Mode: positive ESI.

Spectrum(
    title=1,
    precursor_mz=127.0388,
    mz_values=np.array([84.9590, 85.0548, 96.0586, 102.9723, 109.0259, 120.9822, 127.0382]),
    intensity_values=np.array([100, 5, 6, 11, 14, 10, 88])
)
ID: Likely inorganic or metal-containing ion. Confidence 0.80. Eluted at 0.6 min.

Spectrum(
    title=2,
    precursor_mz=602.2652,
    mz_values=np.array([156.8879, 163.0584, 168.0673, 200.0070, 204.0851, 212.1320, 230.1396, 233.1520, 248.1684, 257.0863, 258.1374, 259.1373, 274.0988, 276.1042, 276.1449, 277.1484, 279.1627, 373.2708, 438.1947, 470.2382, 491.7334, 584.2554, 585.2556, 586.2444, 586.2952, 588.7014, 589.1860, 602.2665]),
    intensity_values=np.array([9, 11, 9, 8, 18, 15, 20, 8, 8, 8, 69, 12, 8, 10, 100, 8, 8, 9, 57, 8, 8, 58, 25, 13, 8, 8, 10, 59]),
    label=["", "", "", "", "", "", "C11H20NO4+", "", "", "C8H17O9+", "", "C19H17N+•", "", "", "C12H22NO6+", "", "", "", "C18H32NO11+", "C23H36NO9+", "", "C24H42NO15+ (loss of H2O)", "", "C24H42O16+•", "", "", "", "C24H44NO16+ (precursor)"]
)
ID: C24H44NO16+; most likely C24H43NO16 as [M+H]+. No structure assigned. This scan alone may not settle the call. Confidence 0.88. Eluted at 0.6 min.

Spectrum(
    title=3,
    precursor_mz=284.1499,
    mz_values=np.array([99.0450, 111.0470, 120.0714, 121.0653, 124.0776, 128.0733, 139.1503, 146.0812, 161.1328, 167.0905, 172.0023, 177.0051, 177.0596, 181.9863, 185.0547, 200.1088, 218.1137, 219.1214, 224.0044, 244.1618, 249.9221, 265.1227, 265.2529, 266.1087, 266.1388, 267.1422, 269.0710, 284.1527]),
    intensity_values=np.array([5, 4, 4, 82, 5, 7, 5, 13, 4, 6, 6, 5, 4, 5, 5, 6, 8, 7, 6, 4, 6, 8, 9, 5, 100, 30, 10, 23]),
    label=["C5H7O2+", "", "", "C8H9O+", "", "", "", "C6H12NO3+", "", "C6H15O5+", "", "", "", "", "", "", "", "", "", "", "", "", "", "", "C14H20NO4+ (loss of H2O)", "", "", "C14H22NO5+ (precursor)"]
)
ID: C14H22NO5+; most likely C14H21NO5 as [M+H]+. No structure assigned. This scan alone may not settle the call. Confidence 0.91. Eluted at 0.6 min.
Structure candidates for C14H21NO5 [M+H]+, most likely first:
- 3,4,5,6-tetrahydroxy-2-(2-phenylethylamino)hexanal, O=CC(NCCc1ccccc1)C(O)C(O)C(O)CO, p=13%
- OCC1OC(O)(CNCCc2ccccc2)C(O)C1O (in silico), p=5%
- OC1COC(O)(CNCCc2ccccc2)C(O)C1O (in silico), p=5%
- OCC1(O)OC(CNCCc2ccccc2)C(O)C1O, p=3%
- other, p=74%

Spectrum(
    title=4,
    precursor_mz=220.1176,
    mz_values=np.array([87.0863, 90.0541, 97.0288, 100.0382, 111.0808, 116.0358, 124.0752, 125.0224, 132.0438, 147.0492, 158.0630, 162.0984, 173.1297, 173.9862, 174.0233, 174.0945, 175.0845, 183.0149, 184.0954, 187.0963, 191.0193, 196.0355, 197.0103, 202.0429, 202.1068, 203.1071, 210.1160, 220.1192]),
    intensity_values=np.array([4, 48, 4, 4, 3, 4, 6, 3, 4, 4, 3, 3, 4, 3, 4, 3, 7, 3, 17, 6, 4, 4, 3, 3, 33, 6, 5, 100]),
    label=["", "C3H8NO2+", "C5H5O2+", "", "C7H11O+", "", "C7H10NO+ (loss of C2H8O4)", "", "C8H6NO+ (loss of CH12O4)", "", "", "", "", "", "", "", "", "", "", "", "", "", "", "", "C9H16NO4+ (loss of H2O)", "", "", "C9H18NO5+ (precursor)"]
)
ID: [M+H]+ of C9H17NO5; best candidate, uncertain: pantothenic acid, CC(C)(CO)C(O)C(=O)NCCC(=O)O. Confidence 0.56. Eluted at 0.6 min.
Structure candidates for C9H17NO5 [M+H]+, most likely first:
- pantothenic acid, CC(C)(CO)C(O)C(=O)NCCC(=O)O, p=56%
- other, p=44%

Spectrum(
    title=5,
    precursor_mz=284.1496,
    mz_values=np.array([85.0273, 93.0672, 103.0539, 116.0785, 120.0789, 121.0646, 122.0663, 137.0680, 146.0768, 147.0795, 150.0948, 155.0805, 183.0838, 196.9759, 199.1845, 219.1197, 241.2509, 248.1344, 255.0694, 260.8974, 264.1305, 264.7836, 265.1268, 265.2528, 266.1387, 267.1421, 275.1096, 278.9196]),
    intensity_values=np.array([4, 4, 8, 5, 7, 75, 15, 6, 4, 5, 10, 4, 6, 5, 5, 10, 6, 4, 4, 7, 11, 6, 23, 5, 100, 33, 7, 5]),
    label=["", "", "C8H7+", "", "", "C8H9O+", "", "", "", "", "", "", "", "", "", "", "", "", "", "", "", "", "", "", "C14H20NO4+ (loss of H2O)", "", "", ""]
)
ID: C14H22NO5+; most likely C14H21NO5 as [M+H]+. No structure assigned. Confidence 0.79. Eluted at 0.6 min.

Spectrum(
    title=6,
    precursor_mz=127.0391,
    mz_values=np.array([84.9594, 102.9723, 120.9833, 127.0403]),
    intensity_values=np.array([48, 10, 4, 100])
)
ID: Likely inorganic or metal-containing ion. Confidence 0.80. Eluted at 0.6 min.

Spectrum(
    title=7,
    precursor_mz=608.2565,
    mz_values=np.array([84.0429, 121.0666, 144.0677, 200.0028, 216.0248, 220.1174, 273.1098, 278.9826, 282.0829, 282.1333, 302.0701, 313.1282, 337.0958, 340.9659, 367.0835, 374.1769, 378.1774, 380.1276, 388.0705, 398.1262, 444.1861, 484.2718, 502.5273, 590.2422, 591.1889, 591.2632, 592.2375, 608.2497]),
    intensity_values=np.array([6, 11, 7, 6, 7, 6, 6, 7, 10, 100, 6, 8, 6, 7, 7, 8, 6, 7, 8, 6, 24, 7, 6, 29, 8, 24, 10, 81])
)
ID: Formula: undetermined. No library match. Eluted at 0.6 min.

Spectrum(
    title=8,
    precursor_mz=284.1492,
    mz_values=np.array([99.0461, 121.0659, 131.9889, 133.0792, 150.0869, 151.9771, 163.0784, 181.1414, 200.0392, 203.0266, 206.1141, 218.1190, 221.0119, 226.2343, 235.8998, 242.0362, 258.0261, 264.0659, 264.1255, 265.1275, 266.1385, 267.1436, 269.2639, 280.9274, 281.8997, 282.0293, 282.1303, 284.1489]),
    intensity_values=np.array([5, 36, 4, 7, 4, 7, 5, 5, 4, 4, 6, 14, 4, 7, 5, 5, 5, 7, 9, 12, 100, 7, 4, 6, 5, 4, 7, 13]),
    label=["", "C8H9O+", "", "", "", "", "", "", "", "", "", "C13H16NO2+ (loss of CH6O3)", "", "", "", "", "", "", "", "", "C14H20NO4+ (loss of H2O)", "", "", "", "", "", "", "C14H22NO5+ (precursor)"]
)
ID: Tentative composition C14H22NO5+. Confidence 0.55. Eluted at 0.6 min.

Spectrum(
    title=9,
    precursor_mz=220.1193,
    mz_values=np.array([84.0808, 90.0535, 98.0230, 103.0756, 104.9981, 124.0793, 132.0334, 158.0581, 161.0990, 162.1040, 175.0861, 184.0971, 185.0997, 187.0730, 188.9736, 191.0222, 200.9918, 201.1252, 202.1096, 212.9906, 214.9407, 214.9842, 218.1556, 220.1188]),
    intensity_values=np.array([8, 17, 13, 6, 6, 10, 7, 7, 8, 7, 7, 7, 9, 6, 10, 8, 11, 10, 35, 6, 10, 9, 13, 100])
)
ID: Tentative composition C9H18NO5+. Eluted at 0.7 min.

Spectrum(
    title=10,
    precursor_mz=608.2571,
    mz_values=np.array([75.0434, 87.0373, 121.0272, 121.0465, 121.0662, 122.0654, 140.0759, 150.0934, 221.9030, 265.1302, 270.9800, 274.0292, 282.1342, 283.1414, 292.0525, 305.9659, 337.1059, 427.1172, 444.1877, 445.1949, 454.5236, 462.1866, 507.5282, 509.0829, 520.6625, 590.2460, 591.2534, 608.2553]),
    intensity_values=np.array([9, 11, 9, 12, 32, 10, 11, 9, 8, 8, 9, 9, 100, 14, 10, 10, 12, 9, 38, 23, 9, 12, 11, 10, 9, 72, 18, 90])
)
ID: Losses from the precursor: H2O to 590.2460. Fragments with one fitting formula: 75.0434 C3H7O2+. Formula: undetermined. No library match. Eluted at 0.7 min.

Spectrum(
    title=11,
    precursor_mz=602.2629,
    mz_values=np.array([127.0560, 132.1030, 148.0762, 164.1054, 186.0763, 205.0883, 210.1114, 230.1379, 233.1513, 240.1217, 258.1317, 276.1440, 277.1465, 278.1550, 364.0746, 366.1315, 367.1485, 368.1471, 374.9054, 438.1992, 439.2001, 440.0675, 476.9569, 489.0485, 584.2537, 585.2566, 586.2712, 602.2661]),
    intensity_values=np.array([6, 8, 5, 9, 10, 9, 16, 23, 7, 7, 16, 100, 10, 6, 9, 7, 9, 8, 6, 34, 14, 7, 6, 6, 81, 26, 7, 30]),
    label=["", "C6H14NO2+", "C9H10NO+", "", "C8H12NO4+", "", "C11H16NO3+", "C11H20NO4+", "", "", "", "C12H22NO6+", "", "C19H20NO+", "C9H18NO14+", "", "", "", "", "C18H32NO11+", "", "", "", "", "C24H42NO15+ (loss of H2O)", "", "", "C24H44NO16+ (precursor)"]
)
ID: C24H44NO16+; most likely C24H43NO16 as [M+H]+. No structure assigned. This scan alone may not settle the call. Confidence 0.83. Eluted at 0.7 min.

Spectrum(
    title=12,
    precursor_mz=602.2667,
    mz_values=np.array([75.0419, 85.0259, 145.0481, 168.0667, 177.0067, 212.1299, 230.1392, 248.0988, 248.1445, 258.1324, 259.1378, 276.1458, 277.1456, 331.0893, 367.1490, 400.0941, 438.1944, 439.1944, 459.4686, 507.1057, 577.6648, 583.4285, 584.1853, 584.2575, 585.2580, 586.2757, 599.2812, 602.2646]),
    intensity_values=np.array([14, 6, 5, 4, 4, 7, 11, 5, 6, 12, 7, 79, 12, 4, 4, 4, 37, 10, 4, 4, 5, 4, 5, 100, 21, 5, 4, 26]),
    label=["", "", "", "", "", "", "C11H20NO4+", "", "C18H18N+", "C12H20NO5+", "", "C12H22NO6+", "", "", "", "", "", "C22H31O9+", "", "", "", "", "", "C24H42NO15+ (loss of H2O)", "", "", "", "C24H44NO16+ (precursor)"]
)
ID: Tentative composition C24H44NO16+. Confidence 0.55. Eluted at 0.7 min.

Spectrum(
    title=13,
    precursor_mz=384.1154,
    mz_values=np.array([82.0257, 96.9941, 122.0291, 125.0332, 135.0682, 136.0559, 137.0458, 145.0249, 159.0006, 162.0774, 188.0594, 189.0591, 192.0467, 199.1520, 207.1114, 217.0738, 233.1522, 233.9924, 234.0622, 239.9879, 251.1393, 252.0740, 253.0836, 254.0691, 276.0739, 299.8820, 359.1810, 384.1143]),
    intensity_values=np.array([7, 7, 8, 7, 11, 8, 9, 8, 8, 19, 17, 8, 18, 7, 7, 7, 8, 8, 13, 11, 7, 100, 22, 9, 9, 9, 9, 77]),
    label=["", "", "", "", "C8H9NO+•", "", "C5H5N4O+", "C4H5N2O4+", "", "C7H8N5+", "C10H8N2O2+•", "", "", "", "", "", "", "", "", "", "", "C9H10N5O4+ from *n1cnc2c(NC(CC(=O)O)C(=O)O)ncnc21", "C11H13N2O5+", "C12H8N5O2+", "C11H10N5O4+", "", "", "C14H18N5O8+ (precursor)"]
)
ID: [M+H]+ of C14H17N5O8, probably S-N6-succinyladenosine, O=C(O)CC(Nc1ncnc2c1ncn2C1OC(CO)C(O)C1O)C(=O)O. Confidence 0.79. Eluted at 0.7 min.
Structure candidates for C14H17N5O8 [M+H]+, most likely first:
- S-N6-succinyladenosine, O=C(O)CC(Nc1ncnc2c1ncn2C1OC(CO)C(O)C1O)C(=O)O, p=79%
- other, p=21%

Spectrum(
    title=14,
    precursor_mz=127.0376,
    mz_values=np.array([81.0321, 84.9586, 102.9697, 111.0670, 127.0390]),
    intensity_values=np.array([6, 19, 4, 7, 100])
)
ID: Likely inorganic or metal-containing ion. This scan alone may not settle the call. Confidence 0.56. Eluted at 0.9 min.

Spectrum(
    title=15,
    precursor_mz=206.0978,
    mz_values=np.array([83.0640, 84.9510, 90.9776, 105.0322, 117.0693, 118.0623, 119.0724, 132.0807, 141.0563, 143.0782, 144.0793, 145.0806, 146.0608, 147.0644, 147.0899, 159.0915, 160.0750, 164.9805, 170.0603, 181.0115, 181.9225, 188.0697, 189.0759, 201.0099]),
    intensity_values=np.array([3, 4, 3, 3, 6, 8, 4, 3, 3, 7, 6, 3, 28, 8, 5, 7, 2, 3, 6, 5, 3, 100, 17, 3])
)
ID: Tentative composition C15H12N+. Possibly formed in the source. Some main peaks are unassigned, so the spectrum may be mixed. Eluted at 1.0 min.

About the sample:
Sample origin: Homo sapiens
Instrument: impact
Method: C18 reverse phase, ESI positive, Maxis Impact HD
Clinical group: healthy
Time: day 0
Material: feces
Extract: ethanol-water (9:1)
Title: Malawi Legume Study
Accession: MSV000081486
